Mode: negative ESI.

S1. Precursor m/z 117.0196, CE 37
67.3103; 15 | 73.0299; 100 = C3H5O2- (CO2 lost) | 97.4085; 13 | 117.0199; 17 = precursor
Result: C4H5O4-; most likely C4H6O4 as [M-H]-. No structure assigned. A better scan would help confirm this. The spectrum may be mixed. Observed at 980 s.
Candidates for C4H6O4 [M-H]-, with the chance of each: Succinic acid, O=C(O)CCC(=O)O 0.32; 2-(2-hydroxyoxiran-2-yl)acetic acid, O=C(O)CC1(O)CO1 0.07; none of these 0.61

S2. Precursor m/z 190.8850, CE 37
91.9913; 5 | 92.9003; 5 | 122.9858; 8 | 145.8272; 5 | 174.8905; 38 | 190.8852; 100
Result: Likely inorganic or metal-containing ion. Observed at 982 s.

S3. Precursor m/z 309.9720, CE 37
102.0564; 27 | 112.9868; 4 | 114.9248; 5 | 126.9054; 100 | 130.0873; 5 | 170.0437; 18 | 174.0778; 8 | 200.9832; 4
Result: Formula: undetermined. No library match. The spectrum may be mixed. Observed at 987 s.

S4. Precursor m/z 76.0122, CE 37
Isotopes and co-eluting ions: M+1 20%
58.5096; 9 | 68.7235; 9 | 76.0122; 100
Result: The ion is C2H3O3-. The selected precursor is its M+1 isotope peak. Observed at 992 s.

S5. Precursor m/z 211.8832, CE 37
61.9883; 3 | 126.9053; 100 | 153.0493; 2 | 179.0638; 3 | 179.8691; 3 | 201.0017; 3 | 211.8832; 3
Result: Likely inorganic or metal-containing ion. Observed at 992 s.

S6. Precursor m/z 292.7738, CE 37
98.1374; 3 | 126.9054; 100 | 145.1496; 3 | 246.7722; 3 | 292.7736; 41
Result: Likely inorganic or metal-containing ion. Observed at 997 s.

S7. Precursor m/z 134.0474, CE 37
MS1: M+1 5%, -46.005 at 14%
59.8555; 4 | 61.2748; 4 | 72.5917; 7 | 92.0257; 5 = C4H2N3- (CH2N2 lost) | 103.8350; 4 | 107.0365; 28 = C4H3N4- (HCN lost) | 112.2107; 3 | 134.0473; 100 = precursor
Result: The ion is C5H4N5-. Observed at 998 s.

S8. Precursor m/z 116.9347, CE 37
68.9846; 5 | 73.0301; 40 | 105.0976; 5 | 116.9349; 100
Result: Ion formula probably C3H2Br-. The spectrum may be mixed. Observed at 1000 s.

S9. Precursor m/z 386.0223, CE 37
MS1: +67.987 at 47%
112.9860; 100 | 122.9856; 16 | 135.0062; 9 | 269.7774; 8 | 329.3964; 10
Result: Likely inorganic or metal-containing ion. Observed at 1001 s.

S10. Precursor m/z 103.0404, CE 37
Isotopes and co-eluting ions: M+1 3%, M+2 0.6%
50.1509; 4 | 50.6500; 3 | 54.3151; 3 | 59.0138; 100 = C2H3O2- (C2H4O lost) | 72.6643; 5 | 77.2512; 3 | 88.3316; 4 | 93.1799; 3 | 103.0401; 15 = precursor
Result: The ion is C4H7O3-. A better scan would help confirm this. Observed at 1002 s.

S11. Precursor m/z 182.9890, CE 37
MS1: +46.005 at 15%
68.9958; 50 = CF3- | 72.1226; 2 | 72.1257; 2 | 76.4479; 1 | 77.4386; 2 | 89.1723; 1 | 104.1337; 2 | 112.9859; 100 = C2F3O2- (CHF3 lost) | 144.7749; 1 | 145.6054; 2
Result: The ion is C3HF6O2-. Observed at 1010 s.

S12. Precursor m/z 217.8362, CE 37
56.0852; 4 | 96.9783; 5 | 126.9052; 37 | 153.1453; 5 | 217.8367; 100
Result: Likely inorganic or metal-containing ion. Observed at 1015 s.

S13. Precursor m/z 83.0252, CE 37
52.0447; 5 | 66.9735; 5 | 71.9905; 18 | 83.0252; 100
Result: The ion is C3H3N2O-. Observed at 1023 s.

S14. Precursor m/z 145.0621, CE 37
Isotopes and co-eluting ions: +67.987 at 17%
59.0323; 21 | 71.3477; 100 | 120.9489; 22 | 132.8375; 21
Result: The ion is C5H9N2O3-. Much of the strong signal is not assigned to this ion. Observed at 1024 s.

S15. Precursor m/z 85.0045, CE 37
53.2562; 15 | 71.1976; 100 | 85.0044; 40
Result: The ion is C2HN2O2-. A better scan would help confirm this. Much of the strong signal is not assigned to this ion. Observed at 1034 s.

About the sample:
Organism or sample type: Mus musculus
MS platform: Thermo Q Exactive Plus Orbitrap
Time: 60 min after glutamine
Treatment: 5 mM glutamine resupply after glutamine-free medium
Material: primary hepatocytes
Genotype: GLS2 knockout
Sample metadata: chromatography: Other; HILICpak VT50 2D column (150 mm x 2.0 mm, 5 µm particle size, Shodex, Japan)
Title: GLS2KO vs WT mouse hepatocytes
